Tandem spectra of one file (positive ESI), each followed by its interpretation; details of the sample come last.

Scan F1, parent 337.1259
Strong, 15-100%	145.086 [C7H13O3+] 193.049 [C10H9O4+] 255.086 [C12H15O6+ loss of C5H6O] 337.128 [C17H21O7+ (precursor)]
Weak, 0-15%	73.064 [C4H9O+] 83.049 [C5H7O+] 149.023 [C8H5O3+] 203.070 [C12H11O3+] 207.065 [C11H11O4+] 293.101 [C15H17O6+ loss of C2H4O]
Assignment: Best ion formula, uncertain: C17H21O7+. RT 618 s.

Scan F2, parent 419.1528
Strong, 15-100%	99.007 [C4H3O3+] 157.049 [C7H9O4+] 401.154
Weak, 0-15%	89.059 [C4H9O2+] 121.101 [C9H13+] 135.080 [C9H11O+] 143.034 [C6H7O4+] 165.091 [C10H13O2+] 175.111 [C12H15O+] 193.049 [C10H9O4+] 193.086 [C11H13O3+] 203.106 [C13H15O2+] 245.116 [C15H17O3+] 257.116 [C16H17O3+] 299.127 309.147 313.143 327.157 337.178 339.158 341.139 342.205 355.153 355.189 357.168 359.149 359.184 373.163 375.176 383.184 387.143 401.198
Assignment: Best ion formula, uncertain: C18H27O11+. RT 520 s.
Candidates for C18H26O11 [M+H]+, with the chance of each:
Tegomil, COC(=O)C=CC(=O)OCCOCCOCCOCCOC(=O)C=CC(=O)OC (0.28)
CC(O)COC(=O)C=CC(=O)OCCOCCOC(=O)C=CC(=O)OCC(C)O (0.09)
something else (0.63)

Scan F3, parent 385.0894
Strong, 15-100%	149.023 [C8H5O3+] 341.065 [C18H13O7+ loss of C2H4O]
Weak, 0-15%	385.091 [C20H17O8+ (precursor)]
Assignment: Tentatively O=C1OCCOC(=O)c2ccc(cc2)C(=O)OCCOC(=O)c2ccc1cc2 or a related isomer (C20H16O8, [M+H]+). RT 647 s.
Candidates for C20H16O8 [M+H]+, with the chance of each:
O=C1OCCOC(=O)c2ccc(cc2)C(=O)OCCOC(=O)c2ccc1cc2 (0.27)
O=C1OCCOC(=O)c2cccc(c2)C(=O)OCCOC(=O)c2cccc1c2 (0.09)
O=C1OCCOC(=O)c2ccccc2C(=O)OCCOC(=O)c2ccccc21 (0.04)
something else (0.60)

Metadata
Source given for the study: environmental samples
MS platform: LTQ Orbitrap Elite
Sample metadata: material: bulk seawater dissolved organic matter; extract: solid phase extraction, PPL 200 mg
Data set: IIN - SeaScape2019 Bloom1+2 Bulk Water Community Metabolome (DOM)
